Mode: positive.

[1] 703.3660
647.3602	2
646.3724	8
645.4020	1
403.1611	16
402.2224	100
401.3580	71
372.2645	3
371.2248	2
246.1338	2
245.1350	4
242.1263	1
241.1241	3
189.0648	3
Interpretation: Best ion formula, uncertain: C35H59O10P2+. The selected precursor is its M+2 isotope peak. RT = 8.5 min

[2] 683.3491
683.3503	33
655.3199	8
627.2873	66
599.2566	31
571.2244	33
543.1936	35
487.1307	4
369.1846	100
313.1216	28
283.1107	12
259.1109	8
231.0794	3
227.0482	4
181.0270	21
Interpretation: Best ion formula, uncertain: C35H57O9P2+. Another ion of the same compound would help confirm this. Estimated probability 0.67. RT = 8.5 min.
Assigned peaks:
- 181.0270 C5H10O5P+
- 259.1109 C12H20O4P+
- 283.1107 C14H20O4P+
- 313.1216 C15H22O5P+
- 543.1936 C25H37O9P2+
- 571.2244 C27H41O9P2+
- 599.2566 C29H45O9P2+
- 627.2873 C31H49O9P2+
- 655.3199 C33H53O9P2+
- 683.3503 precursor

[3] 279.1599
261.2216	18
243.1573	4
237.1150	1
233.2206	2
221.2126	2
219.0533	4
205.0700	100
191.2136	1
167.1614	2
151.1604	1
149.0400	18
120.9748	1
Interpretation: Ion formula C16H23O4+; adduct and structure open. A better scan would help confirm this. Some main peaks are unassigned, so the spectrum may be mixed. RT = 8.5 min

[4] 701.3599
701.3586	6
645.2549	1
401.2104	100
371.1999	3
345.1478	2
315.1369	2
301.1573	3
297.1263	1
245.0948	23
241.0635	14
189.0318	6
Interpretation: Best ion formula, uncertain: C35H59O10P2+. Estimated probability 0.75. RT = 8.6 min.
Assigned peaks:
- 189.0318 C7H10O4P+
- 241.0635 C11H14O4P+
- 245.0948 C11H18O4P+
- 401.2104 C20H34O6P+
- 701.3586 precursor

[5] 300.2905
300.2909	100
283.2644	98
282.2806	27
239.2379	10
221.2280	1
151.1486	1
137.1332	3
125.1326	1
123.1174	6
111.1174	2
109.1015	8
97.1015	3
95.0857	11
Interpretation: [M+H]+ of C18H37NO2; probably Palmitoylethanolamide, CCCCCCCCCCCCCCCC(=O)NCCO or a near isomer. Estimated probability 0.74. RT = 8.7 min.
Candidates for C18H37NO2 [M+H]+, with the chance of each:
- Palmitoylethanolamide, CCCCCCCCCCCCCCCC(=O)NCCO 0.74
- 2-aminoethyl hexadecanoate, CCCCCCCCCCCCCCCC(=O)OCCN 0.04
- other 0.22
Assigned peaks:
- 95.0857 C7H11+
- 109.1015 C8H13+
- 123.1174 C9H15+
- 239.2379 C16H31O+
- 282.2806 C18H36NO+
- 283.2644 C18H35O2+
- 300.2909 precursor

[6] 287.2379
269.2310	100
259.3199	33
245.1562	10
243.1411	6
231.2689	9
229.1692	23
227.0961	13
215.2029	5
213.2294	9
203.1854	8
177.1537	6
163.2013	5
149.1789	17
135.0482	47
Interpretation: Best ion formula, uncertain: C20H31O+. RT = 9.0 min

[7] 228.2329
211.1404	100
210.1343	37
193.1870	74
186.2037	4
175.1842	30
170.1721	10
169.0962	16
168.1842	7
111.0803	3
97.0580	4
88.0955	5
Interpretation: Ion formula C14H30NO+; adduct and structure open. A better scan would help confirm this. RT = 9.0 min

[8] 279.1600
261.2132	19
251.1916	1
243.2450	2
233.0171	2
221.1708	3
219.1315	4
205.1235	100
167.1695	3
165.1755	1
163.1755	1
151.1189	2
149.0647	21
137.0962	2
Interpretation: Ion C16H23O4+, likely [M+H]+ of C16H22O4; structure open. Estimated probability 0.70. RT = 9.1 min.
Assigned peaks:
- 205.1235 C13H17O2+

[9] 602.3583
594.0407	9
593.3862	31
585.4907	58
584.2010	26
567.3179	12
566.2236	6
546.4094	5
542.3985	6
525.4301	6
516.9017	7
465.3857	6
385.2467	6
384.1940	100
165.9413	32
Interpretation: Ion formula C34H49N3NaO5+; adduct and structure open. A better scan would help confirm this. RT = 9.2 min

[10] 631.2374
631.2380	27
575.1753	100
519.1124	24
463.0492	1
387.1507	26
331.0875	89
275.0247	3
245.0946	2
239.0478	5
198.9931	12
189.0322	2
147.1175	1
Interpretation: Precursor loses C4H8 to 575.1753. Tentative formulas, best first: C36H41O6P2+, score 0.13. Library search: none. RT = 9.3 min

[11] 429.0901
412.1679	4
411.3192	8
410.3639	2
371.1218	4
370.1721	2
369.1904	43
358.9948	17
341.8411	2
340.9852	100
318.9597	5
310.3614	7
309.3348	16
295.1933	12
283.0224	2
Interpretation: Likely siloxane background ion. A better scan would help confirm this. Estimated probability 0.93. RT = 9.4 min

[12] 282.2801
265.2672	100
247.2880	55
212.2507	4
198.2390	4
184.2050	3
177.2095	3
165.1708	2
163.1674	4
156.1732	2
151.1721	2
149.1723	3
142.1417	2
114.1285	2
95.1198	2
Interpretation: Ion formula C18H36NO+; adduct and structure open. A better scan would help confirm this. Some main peaks are unassigned, so the spectrum may be mixed. RT = 9.5 min

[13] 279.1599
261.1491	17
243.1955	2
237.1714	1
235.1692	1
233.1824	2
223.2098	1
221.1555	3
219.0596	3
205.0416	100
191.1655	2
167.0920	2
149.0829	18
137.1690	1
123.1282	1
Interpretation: Ion formula C16H23O4+; adduct and structure open. A better scan would help confirm this. Some main peaks are unassigned, so the spectrum may be mixed. RT = 9.5 min

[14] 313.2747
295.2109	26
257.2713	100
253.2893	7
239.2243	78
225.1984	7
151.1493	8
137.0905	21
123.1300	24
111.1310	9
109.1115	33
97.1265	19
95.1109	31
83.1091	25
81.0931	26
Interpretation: Best ion formula, uncertain: C19H37O3+. A better scan would help confirm this. RT = 9.6 min

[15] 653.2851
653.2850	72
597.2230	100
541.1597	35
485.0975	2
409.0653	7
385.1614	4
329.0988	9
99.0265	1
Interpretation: Precursor loses C4H8 to 597.2230. Tentative formulas, best first: C50H37O+, score 0.10. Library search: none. RT = 9.6 min

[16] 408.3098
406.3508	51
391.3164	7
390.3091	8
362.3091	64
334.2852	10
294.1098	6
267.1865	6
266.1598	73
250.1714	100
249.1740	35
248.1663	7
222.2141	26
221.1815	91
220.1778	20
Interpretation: Best ion formula, uncertain: C22H43NNaO4+. Another ion of the same compound would help confirm this. Some main peaks are unassigned, so the spectrum may be mixed. RT = 9.6 min

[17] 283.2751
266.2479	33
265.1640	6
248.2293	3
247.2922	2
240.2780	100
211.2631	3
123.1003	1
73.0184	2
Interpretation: Best ion formula, uncertain: C17H35N2O+. A better scan would help confirm this. Some main peaks are unassigned, so the spectrum may be mixed. RT = 9.7 min

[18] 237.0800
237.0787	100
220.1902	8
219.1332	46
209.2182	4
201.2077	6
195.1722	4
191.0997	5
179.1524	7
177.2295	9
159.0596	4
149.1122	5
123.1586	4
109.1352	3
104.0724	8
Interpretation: Best ion formula, uncertain: C12H14ClN2O+. A better scan would help confirm this. RT = 10.0 min

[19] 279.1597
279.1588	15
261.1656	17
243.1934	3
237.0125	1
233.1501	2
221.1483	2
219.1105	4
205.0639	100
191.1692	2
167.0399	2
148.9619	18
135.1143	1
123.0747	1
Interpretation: Ion formula C16H23O4+; adduct and structure open. A better scan would help confirm this. Some main peaks are unassigned, so the spectrum may be mixed. RT = 10.0 min

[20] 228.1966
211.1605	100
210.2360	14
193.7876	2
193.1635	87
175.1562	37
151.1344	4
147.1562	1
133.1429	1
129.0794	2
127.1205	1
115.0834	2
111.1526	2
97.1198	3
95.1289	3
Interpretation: Best ion formula, uncertain: C13H26NO2+. A better scan would help confirm this. Some main peaks are unassigned, so the spectrum may be mixed. RT = 10.2 min

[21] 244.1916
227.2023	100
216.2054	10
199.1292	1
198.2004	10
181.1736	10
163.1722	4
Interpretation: Best ion formula, uncertain: C13H26NO3+. Some main peaks are unassigned, so the spectrum may be mixed. RT = 10.2 min

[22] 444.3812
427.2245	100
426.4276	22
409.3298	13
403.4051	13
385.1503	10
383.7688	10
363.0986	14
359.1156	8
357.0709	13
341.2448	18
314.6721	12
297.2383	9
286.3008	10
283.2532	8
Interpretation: Likely siloxane background ion. A better scan would help confirm this. Estimated probability 0.93. RT = 10.2 min

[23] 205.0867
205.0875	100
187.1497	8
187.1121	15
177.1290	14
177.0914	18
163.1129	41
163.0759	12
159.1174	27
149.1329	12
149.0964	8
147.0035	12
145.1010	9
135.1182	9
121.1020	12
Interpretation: Best ion formula, uncertain: C12H13O3+. A better scan would help confirm this. RT = 10.3 min

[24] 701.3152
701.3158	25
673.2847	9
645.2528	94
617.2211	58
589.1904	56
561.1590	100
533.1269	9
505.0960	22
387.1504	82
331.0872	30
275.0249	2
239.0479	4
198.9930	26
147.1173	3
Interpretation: Precursor loses C4H8 to 645.2528. Tentative formulas, best first: C42H42FN4O5+, score 0.45. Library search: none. RT = 10.5 min

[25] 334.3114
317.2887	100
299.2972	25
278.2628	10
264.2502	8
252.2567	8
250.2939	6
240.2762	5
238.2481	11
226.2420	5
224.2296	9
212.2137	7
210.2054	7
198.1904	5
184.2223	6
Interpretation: Best ion formula, uncertain: C22H40NO+. RT = 10.6 min

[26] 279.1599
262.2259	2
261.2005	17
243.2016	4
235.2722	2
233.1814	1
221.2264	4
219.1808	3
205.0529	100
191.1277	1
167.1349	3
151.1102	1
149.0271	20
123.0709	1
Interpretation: Ion formula C16H23O4+; adduct and structure open. A better scan would help confirm this. Some main peaks are unassigned, so the spectrum may be mixed. RT = 10.6 min

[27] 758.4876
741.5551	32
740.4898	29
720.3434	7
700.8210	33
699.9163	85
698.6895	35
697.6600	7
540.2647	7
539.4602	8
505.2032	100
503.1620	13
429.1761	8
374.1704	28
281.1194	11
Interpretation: Best ion formula, uncertain: C44H64N5O6+. Another ion of the same compound would help confirm this. RT = 10.6 min

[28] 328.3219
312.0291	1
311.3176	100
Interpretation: Ion formula C20H42NO2+; adduct and structure open. A better scan would help confirm this. RT = 10.7 min

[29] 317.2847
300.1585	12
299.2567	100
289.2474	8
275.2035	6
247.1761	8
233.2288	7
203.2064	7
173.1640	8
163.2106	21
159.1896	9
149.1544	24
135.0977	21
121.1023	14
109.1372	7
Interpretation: Best ion formula, uncertain: C22H37O+. Another ion of the same compound would help confirm this. RT = 10.7 min

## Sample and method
Source: Homo sapiens
MS platform: LTQ Velos ETD
Clinical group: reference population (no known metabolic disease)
Material: cerebrospinal fluid
Method: lipidomics LC-MS/MS positive mode
Title: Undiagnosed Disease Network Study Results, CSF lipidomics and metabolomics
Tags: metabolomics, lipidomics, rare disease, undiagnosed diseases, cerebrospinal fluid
